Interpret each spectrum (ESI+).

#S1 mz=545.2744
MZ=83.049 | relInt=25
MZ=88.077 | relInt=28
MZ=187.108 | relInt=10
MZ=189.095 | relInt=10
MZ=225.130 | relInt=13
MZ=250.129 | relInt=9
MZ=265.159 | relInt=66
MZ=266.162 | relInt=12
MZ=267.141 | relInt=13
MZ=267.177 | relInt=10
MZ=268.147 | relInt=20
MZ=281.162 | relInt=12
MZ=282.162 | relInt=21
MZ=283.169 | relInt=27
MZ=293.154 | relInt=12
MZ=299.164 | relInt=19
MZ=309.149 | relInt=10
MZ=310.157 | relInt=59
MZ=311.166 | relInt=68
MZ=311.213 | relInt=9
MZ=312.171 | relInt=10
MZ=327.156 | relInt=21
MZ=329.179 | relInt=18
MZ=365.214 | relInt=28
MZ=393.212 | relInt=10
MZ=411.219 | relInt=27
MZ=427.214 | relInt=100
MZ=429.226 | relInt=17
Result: By mass alone: 83.049 C5H7O+. Elutes at 8.8 min.

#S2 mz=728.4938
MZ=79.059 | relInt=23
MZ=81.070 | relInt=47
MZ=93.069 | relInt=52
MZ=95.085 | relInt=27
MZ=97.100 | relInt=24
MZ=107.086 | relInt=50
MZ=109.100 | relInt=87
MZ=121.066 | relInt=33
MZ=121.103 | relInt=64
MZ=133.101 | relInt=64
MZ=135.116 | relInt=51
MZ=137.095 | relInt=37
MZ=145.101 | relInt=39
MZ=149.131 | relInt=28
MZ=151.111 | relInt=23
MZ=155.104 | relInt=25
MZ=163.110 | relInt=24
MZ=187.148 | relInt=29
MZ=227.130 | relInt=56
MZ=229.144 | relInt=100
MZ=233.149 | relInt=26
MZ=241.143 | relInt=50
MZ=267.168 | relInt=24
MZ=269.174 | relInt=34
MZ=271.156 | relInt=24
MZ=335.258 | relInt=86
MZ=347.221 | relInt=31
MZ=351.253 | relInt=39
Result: By mass alone: 145.101 C11H13+, 135.116 C10H15+, 109.100 C8H13+, 107.086 C8H11+, 95.085 C7H11+, 93.069 C7H9+, 81.070 C6H9+. Elutes at 8.9 min.

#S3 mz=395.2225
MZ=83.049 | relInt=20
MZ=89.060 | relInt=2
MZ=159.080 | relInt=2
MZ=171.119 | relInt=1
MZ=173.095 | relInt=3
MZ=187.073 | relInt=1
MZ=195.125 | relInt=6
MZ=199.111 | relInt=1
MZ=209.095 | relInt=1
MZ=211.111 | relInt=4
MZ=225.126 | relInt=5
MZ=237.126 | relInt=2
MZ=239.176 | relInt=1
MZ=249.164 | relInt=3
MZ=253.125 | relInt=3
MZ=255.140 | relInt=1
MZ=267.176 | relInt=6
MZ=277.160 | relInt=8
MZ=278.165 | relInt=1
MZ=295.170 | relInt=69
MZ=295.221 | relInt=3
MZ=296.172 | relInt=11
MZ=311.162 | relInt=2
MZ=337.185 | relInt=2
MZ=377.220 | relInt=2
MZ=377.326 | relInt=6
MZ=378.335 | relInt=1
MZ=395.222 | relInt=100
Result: Best ion formula, uncertain: C25H31O4+. (p = 0.72). Elutes at 8.9 min.
Assigned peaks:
- 83.049: C5H7O+
- 173.095: C12H13O+
- 211.111: C15H15O+
- 225.126: C16H17O+
- 249.164: C19H21+
- 295.170: C20H23O2+
- 395.222: C25H31O4+ (precursor)

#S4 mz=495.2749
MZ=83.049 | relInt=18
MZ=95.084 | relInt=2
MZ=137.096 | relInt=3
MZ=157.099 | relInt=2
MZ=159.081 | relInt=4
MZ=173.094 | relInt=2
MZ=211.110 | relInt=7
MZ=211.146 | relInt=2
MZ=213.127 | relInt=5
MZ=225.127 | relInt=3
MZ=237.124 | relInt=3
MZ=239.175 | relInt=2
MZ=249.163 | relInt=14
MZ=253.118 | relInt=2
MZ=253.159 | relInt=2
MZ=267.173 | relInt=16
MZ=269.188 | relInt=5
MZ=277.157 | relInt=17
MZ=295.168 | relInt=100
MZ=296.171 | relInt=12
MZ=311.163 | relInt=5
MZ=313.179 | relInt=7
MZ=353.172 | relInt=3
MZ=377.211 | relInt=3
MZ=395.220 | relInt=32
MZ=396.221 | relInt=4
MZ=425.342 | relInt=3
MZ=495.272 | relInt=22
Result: Best ion formula, uncertain: C30H39O6+. Likely class: Prenol lipids. (p = 0.86). Elutes at 8.9 min.
Assigned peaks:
- 83.049: C5H7O+
- 213.127: C15H17O+
- 249.163: C19H21+
- 267.173: C19H23O+
- 277.157: C20H21O+
- 295.168: C20H23O2+
- 311.163: C20H23O3+
- 313.179: C20H25O3+
- 395.220: C25H31O4+
- 495.272: C30H39O6+ (precursor)

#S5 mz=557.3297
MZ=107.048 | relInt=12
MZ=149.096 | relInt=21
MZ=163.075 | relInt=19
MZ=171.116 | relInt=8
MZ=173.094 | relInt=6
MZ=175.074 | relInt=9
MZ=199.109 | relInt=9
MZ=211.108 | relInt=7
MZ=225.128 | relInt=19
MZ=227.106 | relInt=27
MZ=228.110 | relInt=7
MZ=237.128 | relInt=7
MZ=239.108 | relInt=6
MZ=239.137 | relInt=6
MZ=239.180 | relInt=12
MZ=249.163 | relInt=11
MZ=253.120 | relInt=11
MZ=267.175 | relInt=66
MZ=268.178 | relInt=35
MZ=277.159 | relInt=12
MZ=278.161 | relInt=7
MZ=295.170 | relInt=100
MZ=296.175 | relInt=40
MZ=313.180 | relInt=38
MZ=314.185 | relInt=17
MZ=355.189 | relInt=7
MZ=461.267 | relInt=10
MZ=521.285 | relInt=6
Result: By mass alone: 171.116 C13H15+, 149.096 C10H13O+. Elutes at 8.9 min.

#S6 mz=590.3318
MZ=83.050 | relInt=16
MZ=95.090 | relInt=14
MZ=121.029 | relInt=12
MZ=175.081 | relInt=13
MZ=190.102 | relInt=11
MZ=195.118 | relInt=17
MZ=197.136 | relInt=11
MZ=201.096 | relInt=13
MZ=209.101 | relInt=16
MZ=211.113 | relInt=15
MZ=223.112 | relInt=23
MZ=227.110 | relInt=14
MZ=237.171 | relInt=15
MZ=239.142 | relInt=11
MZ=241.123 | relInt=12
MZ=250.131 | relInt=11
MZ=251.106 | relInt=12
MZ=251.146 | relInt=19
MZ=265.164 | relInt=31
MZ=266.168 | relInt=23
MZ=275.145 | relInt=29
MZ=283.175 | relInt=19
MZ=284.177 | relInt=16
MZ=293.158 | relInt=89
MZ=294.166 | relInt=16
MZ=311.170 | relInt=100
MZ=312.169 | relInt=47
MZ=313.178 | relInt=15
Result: Best ion formula, uncertain: C32H48NO9+. (p = 0.61). Elutes at 9.0 min.
Assigned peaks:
- 121.029: C7H5O2+
- 209.101: C8H17O6+
- 223.112: C16H15O+
- 237.171: C14H23NO2+•
- 239.142: C17H19O+
- 241.123: C16H17O2+
- 251.106: C17H15O2+
- 265.164: C12H25O6+
- 283.175: C12H27O7+
- 284.177: C19H24O2+•
- 293.158: C13H25O7+
- 311.170: C13H27O8+
- 313.178: C20H25O3+

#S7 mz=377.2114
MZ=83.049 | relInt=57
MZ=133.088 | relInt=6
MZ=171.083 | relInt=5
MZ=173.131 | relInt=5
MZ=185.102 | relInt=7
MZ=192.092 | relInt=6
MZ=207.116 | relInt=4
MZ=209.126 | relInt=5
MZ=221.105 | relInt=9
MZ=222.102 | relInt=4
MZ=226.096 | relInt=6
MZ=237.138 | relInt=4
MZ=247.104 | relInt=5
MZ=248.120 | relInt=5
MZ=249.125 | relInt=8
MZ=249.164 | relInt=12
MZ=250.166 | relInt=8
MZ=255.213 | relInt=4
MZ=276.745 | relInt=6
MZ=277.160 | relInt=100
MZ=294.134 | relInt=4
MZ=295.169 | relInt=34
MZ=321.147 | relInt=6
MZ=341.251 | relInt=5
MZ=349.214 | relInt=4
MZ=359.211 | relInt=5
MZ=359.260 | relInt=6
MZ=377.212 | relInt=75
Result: Best ion formula, uncertain: C25H29O3+. (p = 0.58). Elutes at 9.0 min.
Assigned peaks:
- 83.049: C5H7O+
- 207.116: C16H15+
- 249.164: C19H21+
- 295.169: C20H23O2+ (C5H6O lost)
- 321.147: C21H21O3+ (C4H8 lost)
- 377.212: C25H29O3+ (precursor)

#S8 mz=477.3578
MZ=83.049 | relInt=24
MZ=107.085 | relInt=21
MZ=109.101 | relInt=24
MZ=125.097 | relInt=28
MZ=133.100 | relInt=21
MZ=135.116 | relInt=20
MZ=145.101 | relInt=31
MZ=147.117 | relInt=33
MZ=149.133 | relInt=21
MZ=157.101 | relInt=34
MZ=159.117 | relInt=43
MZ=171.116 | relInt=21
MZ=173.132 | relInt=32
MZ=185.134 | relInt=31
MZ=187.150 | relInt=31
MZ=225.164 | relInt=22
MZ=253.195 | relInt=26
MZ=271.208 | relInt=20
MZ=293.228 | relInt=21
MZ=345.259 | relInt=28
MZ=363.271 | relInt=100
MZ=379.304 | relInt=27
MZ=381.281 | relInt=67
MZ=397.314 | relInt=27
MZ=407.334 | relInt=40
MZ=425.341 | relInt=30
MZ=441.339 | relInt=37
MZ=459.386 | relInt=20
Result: Best ion formula, uncertain: C29H49O5+. A better scan would help confirm this. Elutes at 9.1 min.

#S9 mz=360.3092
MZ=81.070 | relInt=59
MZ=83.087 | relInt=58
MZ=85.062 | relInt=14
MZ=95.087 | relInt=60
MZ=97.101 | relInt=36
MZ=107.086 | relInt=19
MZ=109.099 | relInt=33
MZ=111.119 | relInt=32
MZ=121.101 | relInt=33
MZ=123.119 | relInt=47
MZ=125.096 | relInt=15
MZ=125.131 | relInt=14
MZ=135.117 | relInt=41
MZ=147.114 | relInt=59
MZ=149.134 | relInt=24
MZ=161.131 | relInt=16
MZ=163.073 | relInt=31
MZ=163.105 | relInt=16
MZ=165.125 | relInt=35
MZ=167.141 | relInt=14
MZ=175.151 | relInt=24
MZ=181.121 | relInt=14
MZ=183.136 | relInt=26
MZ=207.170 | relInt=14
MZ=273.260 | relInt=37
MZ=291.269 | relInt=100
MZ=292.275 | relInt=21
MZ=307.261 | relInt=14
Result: By mass alone: 135.117 C10H15+, 125.096 C8H13O+, 107.086 C8H11+, 97.101 C7H13+, 81.070 C6H9+. Elutes at 9.1 min.

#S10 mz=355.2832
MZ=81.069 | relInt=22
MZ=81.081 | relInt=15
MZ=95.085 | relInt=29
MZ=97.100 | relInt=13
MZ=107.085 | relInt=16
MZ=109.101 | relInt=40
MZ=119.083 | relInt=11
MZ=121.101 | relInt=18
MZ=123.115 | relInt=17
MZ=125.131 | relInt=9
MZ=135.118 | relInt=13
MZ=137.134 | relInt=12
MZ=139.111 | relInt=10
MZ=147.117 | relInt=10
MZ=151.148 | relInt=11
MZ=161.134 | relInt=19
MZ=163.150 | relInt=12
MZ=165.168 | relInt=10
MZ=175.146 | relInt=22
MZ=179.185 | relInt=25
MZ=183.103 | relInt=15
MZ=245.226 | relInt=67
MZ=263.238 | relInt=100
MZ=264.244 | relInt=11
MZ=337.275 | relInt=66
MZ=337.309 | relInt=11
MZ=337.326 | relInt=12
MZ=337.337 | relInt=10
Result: By mass alone: 151.148 C11H19+, 147.117 C11H15+, 109.101 C8H13+, 107.085 C8H11+, 95.085 C7H11+, 81.069 C6H9+. Elutes at 9.1 min.

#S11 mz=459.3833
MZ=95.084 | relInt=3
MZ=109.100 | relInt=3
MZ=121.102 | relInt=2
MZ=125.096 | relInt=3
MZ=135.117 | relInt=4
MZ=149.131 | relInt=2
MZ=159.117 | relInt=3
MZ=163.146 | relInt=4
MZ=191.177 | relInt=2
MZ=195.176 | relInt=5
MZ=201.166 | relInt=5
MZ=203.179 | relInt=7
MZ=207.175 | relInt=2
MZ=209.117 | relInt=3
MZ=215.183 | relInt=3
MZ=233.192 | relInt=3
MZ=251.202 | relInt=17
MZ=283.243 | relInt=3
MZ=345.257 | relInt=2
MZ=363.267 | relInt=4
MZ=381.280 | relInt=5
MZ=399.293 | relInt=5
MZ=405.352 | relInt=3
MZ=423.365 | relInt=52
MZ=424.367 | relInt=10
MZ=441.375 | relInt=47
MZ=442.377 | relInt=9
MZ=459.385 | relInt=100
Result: The ion is C30H51O3+. Another ion of the same compound would help confirm this. Elutes at 9.1 min.

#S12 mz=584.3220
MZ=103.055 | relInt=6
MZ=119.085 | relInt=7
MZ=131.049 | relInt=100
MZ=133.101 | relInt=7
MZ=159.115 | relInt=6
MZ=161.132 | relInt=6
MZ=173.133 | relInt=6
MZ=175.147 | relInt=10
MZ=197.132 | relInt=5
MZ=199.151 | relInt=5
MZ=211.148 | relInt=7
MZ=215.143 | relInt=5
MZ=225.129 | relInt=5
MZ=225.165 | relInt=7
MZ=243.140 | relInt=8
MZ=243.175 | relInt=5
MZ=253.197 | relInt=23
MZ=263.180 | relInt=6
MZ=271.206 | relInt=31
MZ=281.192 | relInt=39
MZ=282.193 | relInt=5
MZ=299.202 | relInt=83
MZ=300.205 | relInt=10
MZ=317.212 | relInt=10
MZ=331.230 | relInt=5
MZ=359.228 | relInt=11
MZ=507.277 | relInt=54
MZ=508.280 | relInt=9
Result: By mass alone: 173.133 C13H17+, 161.132 C12H17+, 119.085 C9H11+, 103.055 C8H7+. Elutes at 9.1 min.

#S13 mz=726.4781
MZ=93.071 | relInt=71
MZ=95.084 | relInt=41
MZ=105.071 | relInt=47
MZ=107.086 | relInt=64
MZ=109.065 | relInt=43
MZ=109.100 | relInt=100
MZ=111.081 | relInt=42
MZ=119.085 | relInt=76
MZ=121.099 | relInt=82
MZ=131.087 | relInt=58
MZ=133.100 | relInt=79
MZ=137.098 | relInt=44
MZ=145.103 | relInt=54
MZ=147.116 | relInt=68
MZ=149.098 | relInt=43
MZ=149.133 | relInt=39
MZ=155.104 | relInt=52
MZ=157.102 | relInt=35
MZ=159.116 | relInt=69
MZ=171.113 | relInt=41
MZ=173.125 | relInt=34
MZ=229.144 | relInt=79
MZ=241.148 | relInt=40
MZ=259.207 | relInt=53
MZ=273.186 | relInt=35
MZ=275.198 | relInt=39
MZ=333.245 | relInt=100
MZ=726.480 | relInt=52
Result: Best ion formula, uncertain: C39H68NO11+. A better scan would help confirm this. Elutes at 9.2 min.

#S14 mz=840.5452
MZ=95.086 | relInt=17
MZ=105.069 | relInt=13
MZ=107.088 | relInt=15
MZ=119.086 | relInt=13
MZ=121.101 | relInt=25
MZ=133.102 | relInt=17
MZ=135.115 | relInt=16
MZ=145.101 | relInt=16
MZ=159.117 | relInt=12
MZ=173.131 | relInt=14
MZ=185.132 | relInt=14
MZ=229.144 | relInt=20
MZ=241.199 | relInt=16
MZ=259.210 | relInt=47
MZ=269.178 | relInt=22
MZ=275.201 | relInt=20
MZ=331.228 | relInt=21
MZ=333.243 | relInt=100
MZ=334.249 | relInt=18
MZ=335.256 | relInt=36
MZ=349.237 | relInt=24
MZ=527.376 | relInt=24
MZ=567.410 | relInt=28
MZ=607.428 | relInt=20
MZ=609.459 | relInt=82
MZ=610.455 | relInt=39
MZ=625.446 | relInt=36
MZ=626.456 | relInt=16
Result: By mass alone: 159.117 C12H15+, 145.101 C11H13+, 105.069 C8H9+. Elutes at 9.2 min.

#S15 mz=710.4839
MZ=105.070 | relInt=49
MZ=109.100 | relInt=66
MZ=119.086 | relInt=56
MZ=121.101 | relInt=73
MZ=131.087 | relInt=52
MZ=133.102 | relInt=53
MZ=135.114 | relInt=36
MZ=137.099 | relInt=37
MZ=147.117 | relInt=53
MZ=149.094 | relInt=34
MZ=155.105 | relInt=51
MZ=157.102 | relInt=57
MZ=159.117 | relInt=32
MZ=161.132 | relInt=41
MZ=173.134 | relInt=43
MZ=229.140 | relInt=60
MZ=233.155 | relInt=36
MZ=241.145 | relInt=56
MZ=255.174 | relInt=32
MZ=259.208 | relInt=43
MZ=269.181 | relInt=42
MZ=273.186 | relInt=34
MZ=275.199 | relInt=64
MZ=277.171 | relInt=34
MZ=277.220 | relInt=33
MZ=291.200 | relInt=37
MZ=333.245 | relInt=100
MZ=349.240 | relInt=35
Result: Best ion formula, uncertain: C39H68NO10+. Elutes at 9.2 min.

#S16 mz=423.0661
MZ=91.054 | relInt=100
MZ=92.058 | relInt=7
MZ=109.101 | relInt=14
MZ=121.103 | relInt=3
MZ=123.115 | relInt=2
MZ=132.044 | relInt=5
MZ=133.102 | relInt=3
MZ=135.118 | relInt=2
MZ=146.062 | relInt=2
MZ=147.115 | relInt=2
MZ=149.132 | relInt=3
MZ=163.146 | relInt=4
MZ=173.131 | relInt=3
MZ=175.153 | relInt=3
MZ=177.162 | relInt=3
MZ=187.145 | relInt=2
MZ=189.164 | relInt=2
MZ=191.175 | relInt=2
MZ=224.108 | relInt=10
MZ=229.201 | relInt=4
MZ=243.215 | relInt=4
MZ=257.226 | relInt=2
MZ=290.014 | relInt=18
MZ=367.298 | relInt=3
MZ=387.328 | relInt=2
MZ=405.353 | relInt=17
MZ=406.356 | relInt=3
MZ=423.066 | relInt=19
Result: By mass alone: 109.101 C8H13+, 91.054 C7H7+. Often a marker: 91.054 (benzyl or tropylium); isomers are possible. Ranked ion formulas (unconfirmed): C23H17Cl2N2O2+ 0.20. Elutes at 9.2 min.

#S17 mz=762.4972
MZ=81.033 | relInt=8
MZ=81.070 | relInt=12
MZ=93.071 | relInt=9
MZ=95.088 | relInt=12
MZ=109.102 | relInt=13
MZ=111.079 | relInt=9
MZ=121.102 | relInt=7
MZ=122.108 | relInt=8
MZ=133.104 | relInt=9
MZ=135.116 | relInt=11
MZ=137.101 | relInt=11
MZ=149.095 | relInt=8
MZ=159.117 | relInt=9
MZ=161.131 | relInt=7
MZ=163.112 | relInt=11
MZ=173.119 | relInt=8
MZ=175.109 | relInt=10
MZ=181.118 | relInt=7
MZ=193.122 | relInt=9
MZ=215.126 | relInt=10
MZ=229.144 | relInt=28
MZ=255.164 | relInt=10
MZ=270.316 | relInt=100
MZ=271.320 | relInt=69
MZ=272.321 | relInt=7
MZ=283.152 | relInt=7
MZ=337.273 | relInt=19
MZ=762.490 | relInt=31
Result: By mass alone: 159.117 C12H15+, 135.116 C10H15+, 81.070 C6H9+. Elutes at 9.2 min.

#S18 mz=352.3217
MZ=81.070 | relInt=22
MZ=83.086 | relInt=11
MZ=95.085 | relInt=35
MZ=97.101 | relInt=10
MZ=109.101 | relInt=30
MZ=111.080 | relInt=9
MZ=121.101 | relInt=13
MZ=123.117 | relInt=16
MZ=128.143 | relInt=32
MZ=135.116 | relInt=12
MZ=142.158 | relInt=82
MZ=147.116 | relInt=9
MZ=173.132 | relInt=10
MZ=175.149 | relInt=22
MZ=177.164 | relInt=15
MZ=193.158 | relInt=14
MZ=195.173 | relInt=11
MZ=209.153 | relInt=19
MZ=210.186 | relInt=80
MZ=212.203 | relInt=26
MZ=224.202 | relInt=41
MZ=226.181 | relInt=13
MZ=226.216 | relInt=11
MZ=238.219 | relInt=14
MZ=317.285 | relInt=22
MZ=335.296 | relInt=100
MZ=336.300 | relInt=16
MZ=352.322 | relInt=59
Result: Ion C22H42NO2+, likely [M+H]+ of C22H41NO2; structure open. (p = 0.75). Elutes at 9.3 min.
Assigned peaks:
- 81.070: C6H9+
- 83.086: C6H11+
- 95.085: C7H11+
- 97.101: C7H13+
- 109.101: C8H13+
- 111.080: C7H11O+
- 123.117: C9H15+
- 128.143: C8H18N+
- 135.116: C10H15+
- 142.158: C9H20N+
- 147.116: C11H15+
- 173.132: C13H17+
- 177.164: C13H21+
- 193.158: C13H21O+
- 195.173: C13H23O+
- 209.153: C13H21O2+
- 210.186: C13H24NO+
- 226.181: C13H24NO2+
- 226.216: C14H28NO+
- 352.322: C22H42NO2+ (precursor)

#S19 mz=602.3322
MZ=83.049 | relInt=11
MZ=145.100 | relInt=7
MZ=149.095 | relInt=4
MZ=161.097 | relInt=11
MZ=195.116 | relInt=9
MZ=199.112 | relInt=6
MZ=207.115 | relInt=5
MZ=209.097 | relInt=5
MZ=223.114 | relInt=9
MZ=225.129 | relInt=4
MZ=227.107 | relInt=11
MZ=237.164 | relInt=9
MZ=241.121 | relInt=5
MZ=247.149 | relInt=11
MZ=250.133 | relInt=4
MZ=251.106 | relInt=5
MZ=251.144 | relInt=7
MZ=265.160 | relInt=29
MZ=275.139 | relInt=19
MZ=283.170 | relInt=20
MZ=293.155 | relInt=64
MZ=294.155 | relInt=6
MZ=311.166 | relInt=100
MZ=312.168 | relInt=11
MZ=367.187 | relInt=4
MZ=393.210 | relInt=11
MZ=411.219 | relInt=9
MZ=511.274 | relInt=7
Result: Best ion formula, uncertain: C33H48NO9+. (p = 0.84). Elutes at 9.4 min.
Assigned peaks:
- 83.049: C5H7O+
- 145.100: C11H13+
- 149.095: C10H13O+
- 161.097: C11H13O+
- 195.116: C15H15+
- 199.112: C14H15O+
- 209.097: C15H13O+
- 227.107: C15H15O2+
- 237.164: C18H21+
- 241.121: C16H17O2+
- 247.149: C19H19+
- 251.106: C17H15O2+
- 294.155: C12H24NO7+
- 311.166: C23H21N+•
- 393.210: C18H33O9+

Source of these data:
Sample origin: Euphorbia segetalis
Acquired on: Maxis II q-TOF
Preparation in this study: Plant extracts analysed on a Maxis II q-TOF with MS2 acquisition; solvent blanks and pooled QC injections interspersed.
Title: Various plant parts
